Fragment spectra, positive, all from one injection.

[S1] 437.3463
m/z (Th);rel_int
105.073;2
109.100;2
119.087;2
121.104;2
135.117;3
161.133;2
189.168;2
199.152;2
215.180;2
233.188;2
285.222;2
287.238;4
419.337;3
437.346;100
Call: Best ion formula, uncertain: C27H49O2S+. RT = 8.9 min.
Chance of each structure for C27H48O2S [M+H]+: CCCSCCCC(C)C1CCC2C3CC(O)C4CC(O)CCC4(C)C3CCC12C 9%; CC(CCCS(C)(C)O)C1CCC2C3CC=C4CC(C)(O)CCC4(C)C3CCC12C 7%; none of these 84%
Peaks: 105.073 = C5H13S+; 109.100 = C8H13+; 135.117 = C10H15+; 161.133 = C12H17+; 189.168 = C11H25S+; 199.152 = C12H23S+; 215.180 = C16H23+; 287.238 = C20H31O+; 437.346 = precursor

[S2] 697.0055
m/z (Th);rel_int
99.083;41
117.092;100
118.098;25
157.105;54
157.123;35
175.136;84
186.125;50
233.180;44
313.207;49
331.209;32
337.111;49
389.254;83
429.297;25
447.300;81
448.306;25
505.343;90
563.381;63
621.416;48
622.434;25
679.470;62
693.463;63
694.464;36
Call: By mass alone: 157.123 C9H17O2+, 118.098 C4H12N3O+, 117.092 C6H13O2+. RT = 9.0 min

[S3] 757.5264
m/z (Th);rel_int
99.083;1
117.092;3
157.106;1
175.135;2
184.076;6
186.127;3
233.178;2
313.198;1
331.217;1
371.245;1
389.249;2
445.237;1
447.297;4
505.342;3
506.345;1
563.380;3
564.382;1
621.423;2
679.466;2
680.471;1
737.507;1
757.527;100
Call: Best ion formula, uncertain: C42H75N2NaO6P+. This ion alone may not settle the call. RT = 9.4 min.
Peaks: 117.092 = C6H13O2+; 184.076 = C12H10NO+; 186.127 = C13H16N+; 389.249 = C27H33O2+; 445.237 = C23H37NNaO4P+•; 757.527 = precursor

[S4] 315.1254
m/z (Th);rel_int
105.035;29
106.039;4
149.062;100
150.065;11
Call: Best ion formula, uncertain: C18H19O5+. This scan alone may not settle the call. Some main peaks are unassigned, so the spectrum may be mixed. RT = 8.6 min

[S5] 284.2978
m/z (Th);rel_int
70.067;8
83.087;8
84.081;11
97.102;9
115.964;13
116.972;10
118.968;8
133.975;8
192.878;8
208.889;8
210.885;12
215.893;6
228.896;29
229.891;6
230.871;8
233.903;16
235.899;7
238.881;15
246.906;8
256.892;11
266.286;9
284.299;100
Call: Likely inorganic or metal-containing ion. This scan alone may not settle the call. RT = 9.3 min

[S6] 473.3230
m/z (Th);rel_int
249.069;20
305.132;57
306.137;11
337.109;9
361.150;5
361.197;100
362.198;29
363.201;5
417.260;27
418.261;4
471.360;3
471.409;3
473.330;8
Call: Neutral losses: C4H8 to 417.260. Ranked ion formulas (unconfirmed): C24H45N2O7+ 0.15. RT = 9.3 min

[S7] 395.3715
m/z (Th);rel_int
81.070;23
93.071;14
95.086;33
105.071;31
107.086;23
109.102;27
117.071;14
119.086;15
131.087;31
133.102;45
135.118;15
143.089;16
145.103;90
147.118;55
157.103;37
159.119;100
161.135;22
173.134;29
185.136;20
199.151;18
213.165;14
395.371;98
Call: By mass alone: 119.086 C9H11+, 117.071 C9H9+, 109.102 C8H13+, 107.086 C8H11+, 95.086 C7H11+, 93.071 C7H9+, 81.070 C6H9+. RT = 9.2 min

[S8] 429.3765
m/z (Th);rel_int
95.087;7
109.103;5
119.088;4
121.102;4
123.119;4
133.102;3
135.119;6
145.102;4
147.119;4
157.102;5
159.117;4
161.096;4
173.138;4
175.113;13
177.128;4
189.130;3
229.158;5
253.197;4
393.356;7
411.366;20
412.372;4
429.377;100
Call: Neutral losses: H2O to 411.366, 2 H2O to 393.356. By mass alone: 159.117 C12H15+, 121.102 C9H13+. RT = 9.4 min

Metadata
Source: Homo sapiens
Instrument: maXis
Preparation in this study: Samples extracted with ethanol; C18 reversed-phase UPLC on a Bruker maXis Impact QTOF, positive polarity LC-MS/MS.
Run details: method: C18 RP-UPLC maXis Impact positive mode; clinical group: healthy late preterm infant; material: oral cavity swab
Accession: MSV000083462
